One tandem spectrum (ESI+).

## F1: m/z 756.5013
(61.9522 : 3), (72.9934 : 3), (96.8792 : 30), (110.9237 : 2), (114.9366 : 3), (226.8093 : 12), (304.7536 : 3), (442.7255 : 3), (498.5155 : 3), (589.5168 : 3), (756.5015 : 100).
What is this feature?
The ion is C39H75KNO10+. Another ion of the same compound would help confirm this. Retention 13.6 min.

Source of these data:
Source given for the study: environmental samples
MS platform: QExactive+
Study design: Interlaboratory ring trial of non-targeted LC-MS/MS of dissolved organic matter (DOM). Seawater DOM extract was mixed with different amounts of Synechococcus algal extract and spiked with standards, and this data set comes from one laboratory. The design supports comparing sample types with differing algal extract proportions.
Preparation in this study: Dried extracts redissolved in 50% aqueous methanol; C18 UHPLC, water/acetonitrile with 0.1% formic acid, 0.4 mL/min gradient; Q Exactive+ positive mode data-dependent MS/MS.
Treatment: DOM plus high algal extract (45 ug)
Material: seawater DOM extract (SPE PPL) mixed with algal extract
Title: DOM LCMS Interlab Ring Trial - Lab 9
